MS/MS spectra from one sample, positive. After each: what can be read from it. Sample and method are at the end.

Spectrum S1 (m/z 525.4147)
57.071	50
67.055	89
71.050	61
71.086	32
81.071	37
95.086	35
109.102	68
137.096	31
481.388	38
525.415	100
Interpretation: Fragments with one fitting formula: 137.096 C9H13O+, 109.102 C8H13+, 95.086 C7H11+. Collision energy 27.5.

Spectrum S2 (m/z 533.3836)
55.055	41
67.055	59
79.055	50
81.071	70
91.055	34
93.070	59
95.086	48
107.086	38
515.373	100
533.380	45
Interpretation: C32H53O6+; most likely C32H52O6 as [M+H]+. No structure assigned. Confidence 0.76. Collision energy 27.5.
Peak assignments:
- 533.380 = precursor
- 515.373 = C32H51O5+ (H2O lost)
- 107.086 = C8H11+
- 95.086 = C7H11+
- 93.070 = C7H9+
- 91.055 = C7H7+
- 81.071 = C6H9+
- 79.055 = C6H7+
- 67.055 = C5H7+
- 55.055 = C4H7+

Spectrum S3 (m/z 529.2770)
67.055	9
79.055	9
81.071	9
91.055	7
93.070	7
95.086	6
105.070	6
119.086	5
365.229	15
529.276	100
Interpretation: Ion formula probably C28H42NaO8+. Confidence 0.63. Collision energy 27.5.
Peak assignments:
- 529.276 = precursor
- 365.229 = C19H34NaO5+
- 119.086 = C9H11+
- 105.070 = C8H9+
- 95.086 = C7H11+
- 93.070 = C7H9+
- 91.055 = C7H7+
- 81.071 = C6H9+
- 79.055 = C6H7+
- 67.055 = C5H7+

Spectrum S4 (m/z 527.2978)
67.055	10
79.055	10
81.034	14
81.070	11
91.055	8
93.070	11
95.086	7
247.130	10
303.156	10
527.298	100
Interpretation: Ion formula probably C29H44NaO7+. Confidence 0.57. Collision energy 27.5.
Peak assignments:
- 527.298 = precursor
- 303.156 = C16H24NaO4+
- 247.130 = C13H20NaO3+
- 95.086 = C7H11+
- 93.070 = C7H9+
- 91.055 = C7H7+
- 81.070 = C6H9+
- 81.034 = C5H5O+
- 79.055 = C6H7+
- 67.055 = C5H7+

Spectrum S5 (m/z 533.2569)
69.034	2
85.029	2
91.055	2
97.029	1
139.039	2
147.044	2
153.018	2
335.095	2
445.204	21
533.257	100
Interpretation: Fragments with one fitting formula: 139.039 C7H7O3+, 91.055 C7H7+. Collision energy 27.5.

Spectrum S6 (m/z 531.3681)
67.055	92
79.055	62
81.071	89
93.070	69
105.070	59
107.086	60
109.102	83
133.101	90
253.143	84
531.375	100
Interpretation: Fragments with one fitting formula: 133.101 C10H13+, 109.102 C8H13+, 107.086 C8H11+, 105.070 C8H9+. Collision energy 27.5.

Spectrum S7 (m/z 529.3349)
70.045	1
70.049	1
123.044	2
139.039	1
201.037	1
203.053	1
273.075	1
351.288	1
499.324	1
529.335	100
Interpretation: Neutral losses: CH2O to 499.324. Fragments with one fitting formula: 139.039 C7H7O3+, 123.044 C7H7O2+. Collision energy 27.5.

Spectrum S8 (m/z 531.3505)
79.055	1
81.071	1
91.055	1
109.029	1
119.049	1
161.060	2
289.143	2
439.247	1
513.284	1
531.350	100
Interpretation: Fragments with one fitting formula: 109.029 C6H5O2+, 91.055 C7H7+. Often a marker: 91.055 (benzyl or tropylium); isomers are possible. Collision energy 27.5.

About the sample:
Source given for the study: Cheniella glauca
Mass spectrometer: Q Exactive
Title: Reference metabolome of Cheniella glauca, several tissues, redundant spectra removed
